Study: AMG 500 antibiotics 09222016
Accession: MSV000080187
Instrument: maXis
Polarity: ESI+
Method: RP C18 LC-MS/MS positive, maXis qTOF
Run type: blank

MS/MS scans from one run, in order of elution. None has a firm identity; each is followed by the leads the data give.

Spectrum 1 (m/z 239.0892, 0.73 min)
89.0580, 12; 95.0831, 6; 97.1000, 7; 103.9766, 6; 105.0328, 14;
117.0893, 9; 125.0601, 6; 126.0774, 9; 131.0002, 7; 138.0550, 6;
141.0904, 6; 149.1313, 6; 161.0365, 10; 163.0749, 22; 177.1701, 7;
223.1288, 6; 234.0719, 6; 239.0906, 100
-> The ion is C10H16NaO5+. This ion alone may not settle the call.

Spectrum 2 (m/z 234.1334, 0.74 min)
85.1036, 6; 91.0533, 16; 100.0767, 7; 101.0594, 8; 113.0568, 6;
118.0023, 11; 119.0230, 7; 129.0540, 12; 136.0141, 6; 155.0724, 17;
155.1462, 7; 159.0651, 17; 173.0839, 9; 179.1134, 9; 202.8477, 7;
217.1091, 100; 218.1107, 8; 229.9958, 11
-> The ion is C10H20NO5+. A better scan would help confirm this.

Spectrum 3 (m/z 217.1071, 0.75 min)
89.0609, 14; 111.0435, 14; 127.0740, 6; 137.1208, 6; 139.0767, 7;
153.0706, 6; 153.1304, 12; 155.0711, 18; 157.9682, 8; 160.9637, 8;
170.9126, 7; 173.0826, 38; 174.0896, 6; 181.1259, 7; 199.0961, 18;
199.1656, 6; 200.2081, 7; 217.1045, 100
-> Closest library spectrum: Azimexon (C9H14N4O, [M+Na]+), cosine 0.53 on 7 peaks; too weak to name it. Losses from the precursor: H2O to 199.0961. Fragments with one fitting formula: 155.0711 C8H11O3+.

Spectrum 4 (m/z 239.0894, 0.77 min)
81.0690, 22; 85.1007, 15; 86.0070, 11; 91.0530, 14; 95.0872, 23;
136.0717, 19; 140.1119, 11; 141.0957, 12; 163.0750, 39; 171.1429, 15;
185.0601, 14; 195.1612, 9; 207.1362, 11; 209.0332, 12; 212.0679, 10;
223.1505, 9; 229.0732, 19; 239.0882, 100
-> The ion is C10H16NaO5+. This ion alone may not settle the call.

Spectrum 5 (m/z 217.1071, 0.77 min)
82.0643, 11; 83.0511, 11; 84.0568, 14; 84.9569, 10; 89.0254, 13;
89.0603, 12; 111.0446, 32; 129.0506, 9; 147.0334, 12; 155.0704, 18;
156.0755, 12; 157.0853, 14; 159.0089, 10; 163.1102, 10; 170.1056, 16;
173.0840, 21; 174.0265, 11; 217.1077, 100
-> The ion is C10H17O5+. This ion alone may not settle the call.

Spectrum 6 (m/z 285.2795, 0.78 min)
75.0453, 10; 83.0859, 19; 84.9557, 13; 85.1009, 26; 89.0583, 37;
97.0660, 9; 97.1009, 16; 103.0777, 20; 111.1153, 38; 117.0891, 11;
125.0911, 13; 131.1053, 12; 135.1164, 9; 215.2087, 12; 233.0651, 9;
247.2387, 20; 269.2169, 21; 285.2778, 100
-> Ion formula probably C18H37O2+. A better scan would help confirm this.

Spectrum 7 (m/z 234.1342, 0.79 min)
99.9858, 10; 101.0597, 6 "C5H9O2+"; 111.0437, 8 "C6H7O2+"; 115.1101, 7; 147.0748, 6;
153.0901, 6 "C9H13O2+ loss of CH7NO3"; 154.0189, 7; 155.0654, 7; 159.0612, 10; 171.1351, 6;
174.0907, 8; 177.0426, 7; 184.0331, 6; 199.1378, 8; 217.1067, 100 "C10H17O5+ loss of NH3";
218.1170, 8; 225.0638, 6; 229.9908, 8
-> Ion formula probably C10H20NO5+. Estimated probability 0.88.

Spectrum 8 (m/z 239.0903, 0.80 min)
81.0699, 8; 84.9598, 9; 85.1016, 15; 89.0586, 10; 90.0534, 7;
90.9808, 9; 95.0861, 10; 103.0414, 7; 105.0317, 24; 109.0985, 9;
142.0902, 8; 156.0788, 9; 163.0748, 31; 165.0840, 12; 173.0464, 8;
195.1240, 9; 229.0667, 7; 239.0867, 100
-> Fragments with one fitting formula: 95.0861 C7H11+, 85.1016 C6H13+, 81.0699 C6H9+.
